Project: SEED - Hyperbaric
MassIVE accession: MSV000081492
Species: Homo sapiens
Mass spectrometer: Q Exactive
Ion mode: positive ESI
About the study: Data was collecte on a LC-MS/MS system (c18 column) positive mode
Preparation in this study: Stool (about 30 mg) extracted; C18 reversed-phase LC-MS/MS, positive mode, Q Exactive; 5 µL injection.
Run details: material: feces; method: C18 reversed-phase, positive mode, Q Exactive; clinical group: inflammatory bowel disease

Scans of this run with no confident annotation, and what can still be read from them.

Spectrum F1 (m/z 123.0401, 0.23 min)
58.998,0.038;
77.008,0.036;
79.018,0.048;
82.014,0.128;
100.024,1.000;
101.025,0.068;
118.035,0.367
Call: Probably not a sample metabolite as such: magnesium adduct ion, MgC4H7N2O+. Estimated probability 0.89.

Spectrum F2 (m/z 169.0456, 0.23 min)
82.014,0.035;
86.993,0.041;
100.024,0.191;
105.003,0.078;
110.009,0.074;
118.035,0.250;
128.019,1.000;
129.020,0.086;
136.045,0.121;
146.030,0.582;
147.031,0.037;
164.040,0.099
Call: Probably not a sample metabolite as such: magnesium adduct ion, MgC5H9N2O3+. This scan alone may not settle the call. Estimated probability 0.91.

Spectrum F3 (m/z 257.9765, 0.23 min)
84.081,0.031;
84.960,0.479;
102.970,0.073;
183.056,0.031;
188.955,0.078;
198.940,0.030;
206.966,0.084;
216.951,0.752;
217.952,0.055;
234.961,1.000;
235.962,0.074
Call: Reads as inorganic or metal-containing ion. Estimated probability 0.80.

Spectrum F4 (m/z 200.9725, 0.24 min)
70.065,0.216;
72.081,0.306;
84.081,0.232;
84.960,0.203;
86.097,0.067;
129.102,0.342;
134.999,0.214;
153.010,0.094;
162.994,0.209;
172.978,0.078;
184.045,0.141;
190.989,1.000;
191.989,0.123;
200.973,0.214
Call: Probably not a sample metabolite as such: magnesium adduct ion, MgC8H3NO2S+. Estimated probability 0.62.

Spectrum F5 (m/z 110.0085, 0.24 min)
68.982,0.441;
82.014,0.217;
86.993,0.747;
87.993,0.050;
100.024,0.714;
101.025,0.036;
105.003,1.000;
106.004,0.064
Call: Probably not a sample metabolite as such: magnesium adduct ion, MgC3H4NO2+. Estimated probability 0.96.

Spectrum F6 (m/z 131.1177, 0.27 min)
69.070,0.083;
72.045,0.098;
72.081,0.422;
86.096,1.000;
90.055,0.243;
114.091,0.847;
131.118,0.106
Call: The ion is C6H15N2O+. This scan alone may not settle the call. Estimated probability 0.98.
Peak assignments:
- 131.118: C6H15N2O+ (precursor)
- 114.091: C6H12NO+ loss of NH3
- 86.096: C5H12N+ loss of CH3NO
- 72.081: C4H10N+ loss of C2H5NO
- 72.045: C3H6NO+ loss of C3H9N
- 69.070: C5H9+ loss of CH6N2O

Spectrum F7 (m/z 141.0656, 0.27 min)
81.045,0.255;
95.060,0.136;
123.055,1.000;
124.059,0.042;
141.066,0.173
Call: [M+H]+ of C6H8N2O2; best candidate, uncertain: imidazole propionate, O=C(O)CCc1c[nH]cn1. Estimated probability 0.53.
Possible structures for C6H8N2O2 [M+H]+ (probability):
- 0.53 imidazole propionate, O=C(O)CCc1c[nH]cn1
- 0.05 2-(1,2-dihydropyrazin-2-yl)acetic acid, O=C(O)CC1C=NC=CN1
- 0.42 none of these
Peak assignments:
- 141.066: C6H9N2O2+ (precursor)
- 123.055: C6H7N2O+ loss of H2O
- 95.060: C5H7N2+ loss of CH2O2
- 81.045: C4H5N2+ loss of C2H4O2

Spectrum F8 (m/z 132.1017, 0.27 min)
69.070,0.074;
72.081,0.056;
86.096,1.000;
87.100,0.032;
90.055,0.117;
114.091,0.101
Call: Tentatively Leucine, CC(C)CC(N)C(=O)O or a related isomer (C6H13NO2, [M+H]+). Likely class: Carboxylic acids and derivatives. Estimated probability 0.54.
Possible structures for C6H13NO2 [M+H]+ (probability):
- 0.54 Leucine, CC(C)CC(N)C(=O)O
- 0.06 Isoleucine, CCC(C)C(N)C(=O)O
- 0.40 none of these
Peak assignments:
- 114.091: C6H12NO+ loss of H2O
- 90.055: C3H8NO2+ loss of C3H6
- 86.096: C5H12N+ loss of CH2O2
- 72.081: C4H10N+ loss of C2H4O2
- 69.070: C5H9+ loss of CH5NO2

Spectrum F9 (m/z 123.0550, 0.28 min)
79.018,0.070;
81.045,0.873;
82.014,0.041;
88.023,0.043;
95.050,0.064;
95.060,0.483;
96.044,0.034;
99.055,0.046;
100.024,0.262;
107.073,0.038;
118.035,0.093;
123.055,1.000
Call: Ion C6H7N2O+, likely [M+H]+ of C6H6N2O; structure open. Estimated probability 0.84.
Possible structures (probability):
- 0.40 2-Acetylpyrazine, CC(=O)c1cnccn1 as [M+H]+
- 0.07 imidazole propionate, O=C(O)CCc1c[nH]cn1 as [M+H-H2O]+
- 0.53 none of these
Peak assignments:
- 123.055: C6H7N2O+ (precursor)
- 95.060: C5H7N2+ loss of CO
- 81.045: C4H5N2+ loss of C2H2O
- 79.018: C5H3O+ loss of CH4N2

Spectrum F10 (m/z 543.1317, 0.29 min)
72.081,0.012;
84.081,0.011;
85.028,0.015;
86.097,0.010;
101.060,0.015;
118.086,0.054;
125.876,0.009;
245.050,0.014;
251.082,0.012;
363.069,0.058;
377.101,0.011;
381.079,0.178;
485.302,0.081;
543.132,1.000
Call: Tentative composition C21H28NaO15+. Estimated probability 0.56.
Peak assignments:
- 543.132: C21H28NaO15+ (precursor)
- 381.079: C15H18NaO10+
- 363.069: C15H16NaO9+
- 245.050: C6H13O10+
- 101.060: C5H9O2+
- 85.028: C4H5O2+

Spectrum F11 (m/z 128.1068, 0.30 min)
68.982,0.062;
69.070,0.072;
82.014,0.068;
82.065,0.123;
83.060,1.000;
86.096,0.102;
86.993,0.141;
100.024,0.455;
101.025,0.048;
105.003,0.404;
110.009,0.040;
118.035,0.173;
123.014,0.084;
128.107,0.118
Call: Tentative composition C7H14NO+. Much of the strong signal is not assigned to this ion.

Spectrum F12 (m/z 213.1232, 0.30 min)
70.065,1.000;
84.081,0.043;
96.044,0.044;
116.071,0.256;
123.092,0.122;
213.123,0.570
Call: Likely Pro-Pro, O=C(O)C1CCCN1C(=O)C1CCCN1 or a close isomer (C10H16N2O3, [M+H]+). Estimated probability 0.72.
Possible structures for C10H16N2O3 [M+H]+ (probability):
- 0.72 Pro-Pro, O=C(O)C1CCCN1C(=O)C1CCCN1
- 0.28 none of these
Peak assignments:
- 213.123: C10H17N2O3+ (precursor)
- 123.092: C7H11N2+ loss of C3H6O3
- 116.071: C5H10NO2+ loss of C5H7NO
- 96.044: C5H6NO+
- 84.081: C5H10N+
- 70.065: C4H8N+

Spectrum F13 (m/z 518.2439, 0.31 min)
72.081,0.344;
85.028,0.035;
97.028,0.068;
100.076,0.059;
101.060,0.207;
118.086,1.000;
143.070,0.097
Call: Ranked ion formulas (unconfirmed): C20H40NO14+ 0.87; C33H32N3O3+ 0.08. If C20H40NO14+: peaks explained: 143.070 C7H11O3+, 101.060 C5H9O2+, 97.028 C5H5O2+.

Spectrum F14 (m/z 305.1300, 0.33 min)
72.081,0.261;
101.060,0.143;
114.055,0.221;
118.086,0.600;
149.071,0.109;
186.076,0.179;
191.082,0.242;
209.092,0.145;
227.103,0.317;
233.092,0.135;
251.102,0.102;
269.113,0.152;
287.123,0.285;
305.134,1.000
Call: Fragments with one fitting formula: 118.086 C5H12NO2+, 114.055 C5H8NO2+, 101.060 C5H9O2+, 72.081 C4H10N+.

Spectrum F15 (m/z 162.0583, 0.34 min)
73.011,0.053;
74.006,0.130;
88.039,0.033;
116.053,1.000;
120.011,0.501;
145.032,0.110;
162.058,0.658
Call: [M+H]+ of C6H11NO2S; best candidate, uncertain: S-allyl-L-cysteine, C=CCSCC(N)C(=O)O. Estimated probability 0.58.
Possible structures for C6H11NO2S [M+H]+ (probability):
- 0.58 S-allyl-L-cysteine, C=CCSCC(N)C(=O)O
- 0.05 6-methylthiomorpholine-3-carboxylic acid, CC1CNC(C(=O)O)CS1
- 0.03 5-methylthiomorpholine-3-carboxylic acid, CC1CSCC(C(=O)O)N1
- 0.34 none of these
Peak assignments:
- 162.058: C6H12NO2S+ (precursor)
- 145.032: C6H9O2S+ loss of NH3
- 120.011: C3H6NO2S+ loss of C3H6
- 116.053: C5H10NS+ loss of CH2O2
- 74.006: C2H4NS+ loss of C4H8O2
- 73.011: C3H5S+ loss of C3H7NO2

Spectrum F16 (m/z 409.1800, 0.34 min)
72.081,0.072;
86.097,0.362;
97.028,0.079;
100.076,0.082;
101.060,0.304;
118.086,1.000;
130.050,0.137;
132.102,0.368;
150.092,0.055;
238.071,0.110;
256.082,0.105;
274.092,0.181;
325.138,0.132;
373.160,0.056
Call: Fragments with one fitting formula: 150.092 C9H12NO+, 132.102 C6H14NO2+, 130.050 C5H8NO3+, 118.086 C5H12NO2+, 101.060 C5H9O2+, 100.076 C5H10NO+, 97.028 C5H5O2+, 86.097 C5H12N+, 72.081 C4H10N+. Commonly read as 86.097 (leucine or isoleucine immonium), though other structures fit.

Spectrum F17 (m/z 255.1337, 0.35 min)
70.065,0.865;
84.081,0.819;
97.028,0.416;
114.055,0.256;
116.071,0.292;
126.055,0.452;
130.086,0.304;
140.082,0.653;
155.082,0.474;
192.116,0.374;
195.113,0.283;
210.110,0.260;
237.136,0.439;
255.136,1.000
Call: Mass differences fit C2H4O2 to 195.113. Fragments with one fitting formula: 155.082 C7H11N2O2+, 130.086 C6H12NO2+, 126.055 C6H8NO2+, 116.071 C5H10NO2+, 114.055 C5H8NO2+, 97.028 C5H5O2+, 84.081 C5H10N+, 70.065 C4H8N+. Commonly read as 84.081 (lysine or pipecolate immonium), 70.065 (proline immonium), though other structures fit.

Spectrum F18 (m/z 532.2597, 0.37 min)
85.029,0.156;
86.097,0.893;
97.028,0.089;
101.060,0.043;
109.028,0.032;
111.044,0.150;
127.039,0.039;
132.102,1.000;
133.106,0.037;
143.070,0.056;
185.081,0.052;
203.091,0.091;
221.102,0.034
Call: Ranked ion formulas (unconfirmed): C21H42NO14+ 0.84. If C21H42NO14+: main product ions: 203.091 C9H15O5+, 185.081 C9H13O4+, 143.070 C7H11O3+, 111.044 C6H7O2+, 101.060 C5H9O2+, 97.028 C5H5O2+, 85.029 C4H5O2+.

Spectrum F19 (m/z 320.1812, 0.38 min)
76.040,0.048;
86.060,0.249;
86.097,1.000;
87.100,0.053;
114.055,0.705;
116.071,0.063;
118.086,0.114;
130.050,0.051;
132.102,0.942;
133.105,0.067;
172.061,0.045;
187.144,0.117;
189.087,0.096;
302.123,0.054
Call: Ion C13H26N3O6+, likely [M+H]+ of C13H25N3O6; structure open. Estimated probability 0.78.
Possible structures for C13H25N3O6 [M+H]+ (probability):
- 0.15 Thr-Ser-Leu, CC(C)CC(NC(=O)C(CO)NC(=O)C(N)C(C)O)C(=O)O
- 0.10 Ser-Thr-Ile, CCC(C)C(NC(=O)C(NC(=O)C(N)CO)C(C)O)C(=O)O
- 0.06 Ser-Thr-Leu, CC(C)CC(NC(=O)C(NC(=O)C(N)CO)C(C)O)C(=O)O
- 0.04 Thr-Ser-Ile, CCC(C)C(NC(=O)C(CO)NC(=O)C(N)C(C)O)C(=O)O
- 0.65 none of these
Peak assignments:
- 189.087: C7H13N2O4+
- 187.144: C9H19N2O2+
- 172.061: C7H10NO4+
- 132.102: C6H14NO2+
- 130.050: C5H8NO3+
- 118.086: C5H12NO2+
- 116.071: C5H10NO2+
- 114.055: C5H8NO2+
- 86.097: C5H12N+
- 86.060: C4H8NO+
- 76.040: C2H6NO2+

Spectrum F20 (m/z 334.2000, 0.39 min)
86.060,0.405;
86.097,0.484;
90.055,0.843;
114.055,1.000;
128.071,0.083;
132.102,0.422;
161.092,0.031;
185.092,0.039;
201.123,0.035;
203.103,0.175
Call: Fragments with one fitting formula: 132.102 C6H14NO2+, 128.071 C6H10NO2+, 114.055 C5H8NO2+, 90.055 C3H8NO2+, 86.097 C5H12N+, 86.060 C4H8NO+. Commonly read as 86.097 (leucine or isoleucine immonium), though other structures fit. Ranked ion formulas (unconfirmed): C19H28NO4+ 0.22.

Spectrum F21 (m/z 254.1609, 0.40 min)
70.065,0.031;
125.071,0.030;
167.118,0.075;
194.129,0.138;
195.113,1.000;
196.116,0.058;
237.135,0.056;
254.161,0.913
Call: Tentatively Verpacamide A, NC(N)=NCCCC1NC(=O)C2CCCN2C1=O or a related isomer (C11H19N5O2, [M+H]+). Likely class: Carboxylic acids and derivatives. Estimated probability 0.60.
Possible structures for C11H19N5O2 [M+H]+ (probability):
- 0.60 Verpacamide A, NC(N)=NCCCC1NC(=O)C2CCCN2C1=O
- 0.40 none of these
Peak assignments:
- 254.161: C11H20N5O2+ (precursor)
- 237.135: C11H17N4O2+ loss of NH3
- 195.113: C10H15N2O2+ loss of CH5N3
- 194.129: C10H16N3O+ loss of CH4N2O
- 167.118: C9H15N2O+ loss of C2H5N3O

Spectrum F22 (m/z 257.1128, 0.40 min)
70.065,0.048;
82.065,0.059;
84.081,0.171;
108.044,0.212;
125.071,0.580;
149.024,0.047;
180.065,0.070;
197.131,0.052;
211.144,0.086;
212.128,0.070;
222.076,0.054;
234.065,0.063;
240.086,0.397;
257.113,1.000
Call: [M+H]+ of C11H16N2O5; best candidate, uncertain: 1-(beta-Ribofuranosyl)-1,4-dihydronicotinamide, NC(=O)C1=CN(C2OC(CO)C(O)C2O)C=CC1. Estimated probability 0.52.
Possible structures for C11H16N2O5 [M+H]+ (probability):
- 0.52 1-(beta-Ribofuranosyl)-1,4-dihydronicotinamide, NC(=O)C1=CN(C2OC(CO)C(O)C2O)C=CC1
- 0.03 NC(=O)C1=CN(C2(O)COC(CO)C2O)C=CC1
- 0.45 none of these
Peak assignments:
- 257.113: C11H17N2O5+ (precursor)
- 240.086: C11H14NO5+ loss of NH3
- 222.076: C11H12NO4+ loss of H2O + NH3
- 180.065: C9H10NO3+ loss of C2H7NO2
- 149.024: C8H5O3+
- 125.071: C6H9N2O+
- 108.044: C6H6NO+
- 84.081: C5H10N+
- 82.065: C5H8N+
- 70.065: C4H8N+

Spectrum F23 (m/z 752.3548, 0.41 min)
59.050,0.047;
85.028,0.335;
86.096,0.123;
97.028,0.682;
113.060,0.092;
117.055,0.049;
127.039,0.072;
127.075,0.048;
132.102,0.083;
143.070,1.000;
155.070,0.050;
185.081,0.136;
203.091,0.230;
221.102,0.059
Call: Ranked ion formulas (unconfirmed): C30H58NO20+ 0.55. If C30H58NO20+: peaks explained: 221.102 C9H17O6+, 203.091 C9H15O5+, 185.081 C9H13O4+, 155.070 C8H11O3+, 143.070 C7H11O3+, 127.075 C7H11O2+, 127.039 C6H7O3+, 117.055 C5H9O3+, 113.060 C6H9O2+, 97.028 C5H5O2+, 85.028 C4H5O2+, 59.050 C3H7O+.

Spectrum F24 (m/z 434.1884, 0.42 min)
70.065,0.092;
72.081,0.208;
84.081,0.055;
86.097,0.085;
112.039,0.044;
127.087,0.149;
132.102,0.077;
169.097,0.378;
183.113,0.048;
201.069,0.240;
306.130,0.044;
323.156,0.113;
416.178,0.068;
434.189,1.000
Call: Ion C17H32N5O4S2+, likely [M+H]+ of C17H31N5O4S2; structure open. Estimated probability 0.86.
Peak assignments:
- 434.189: C17H32N5O4S2+ (precursor)
- 416.178: C17H30N5O3S2+ loss of H2O
- 323.156: C12H27N4O2S2+
- 306.130: C12H24N3O2S2+
- 183.113: C9H15N2O2+
- 169.097: C8H13N2O2+
- 132.102: C6H14NO2+
- 127.087: C6H11N2O+
- 112.039: C5H6NO2+
- 86.097: C5H12N+
- 84.081: C5H10N+
- 72.081: C4H10N+
- 70.065: C4H8N+

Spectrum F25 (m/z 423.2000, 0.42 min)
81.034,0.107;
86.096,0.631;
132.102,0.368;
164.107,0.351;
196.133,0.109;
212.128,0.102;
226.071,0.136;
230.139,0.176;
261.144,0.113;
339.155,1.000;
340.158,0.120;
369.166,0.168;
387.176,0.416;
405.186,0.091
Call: Fragments with one fitting formula: 164.107 C10H14NO+, 132.102 C6H14NO2+, 86.096 C5H12N+, 81.034 C5H5O+. Commonly read as 86.096 (leucine or isoleucine immonium), though other structures fit.

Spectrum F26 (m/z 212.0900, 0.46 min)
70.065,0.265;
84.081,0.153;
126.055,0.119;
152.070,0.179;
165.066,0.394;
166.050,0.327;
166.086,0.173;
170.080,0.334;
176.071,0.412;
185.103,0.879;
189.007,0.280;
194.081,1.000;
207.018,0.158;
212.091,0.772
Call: Mass differences fit C2H2O to 170.080, CH2O2 to 166.086. Fragments with one fitting formula: 152.070 C8H10NO2+, 126.055 C6H8NO2+, 84.081 C5H10N+, 70.065 C4H8N+. Commonly read as 84.081 (lysine or pipecolate immonium), 70.065 (proline immonium), though other structures fit.

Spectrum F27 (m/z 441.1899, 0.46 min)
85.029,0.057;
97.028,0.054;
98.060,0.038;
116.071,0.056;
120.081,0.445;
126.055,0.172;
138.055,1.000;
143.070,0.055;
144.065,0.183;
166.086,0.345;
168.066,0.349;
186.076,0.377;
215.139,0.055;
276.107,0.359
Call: Fragments with one fitting formula: 168.066 C8H10NO3+, 144.065 C6H10NO3+, 143.070 C7H11O3+, 138.055 C7H8NO2+, 126.055 C6H8NO2+, 120.081 C8H10N+, 116.071 C5H10NO2+, 97.028 C5H5O2+, 85.029 C4H5O2+. Commonly read as 120.081 (phenylalanine immonium), though other structures fit. Ranked ion formulas (unconfirmed): C17H33N2O9S+ 0.13.

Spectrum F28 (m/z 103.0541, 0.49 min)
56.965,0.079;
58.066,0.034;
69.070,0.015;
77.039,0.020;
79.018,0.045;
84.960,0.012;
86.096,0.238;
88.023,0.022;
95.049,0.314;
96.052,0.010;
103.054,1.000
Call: Fragments with one fitting formula: 77.039 C6H5+.

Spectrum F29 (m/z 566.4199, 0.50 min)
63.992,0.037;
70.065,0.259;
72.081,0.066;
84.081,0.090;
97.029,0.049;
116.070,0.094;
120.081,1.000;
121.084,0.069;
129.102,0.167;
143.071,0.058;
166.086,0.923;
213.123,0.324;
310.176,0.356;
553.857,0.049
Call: Fragments with one fitting formula: 143.071 C7H11O3+, 129.102 C6H13N2O+, 120.081 C8H10N+, 116.070 C5H10NO2+, 84.081 C5H10N+, 72.081 C4H10N+, 70.065 C4H8N+. Commonly read as 120.081 (phenylalanine immonium), 70.065 (proline immonium), though other structures fit.
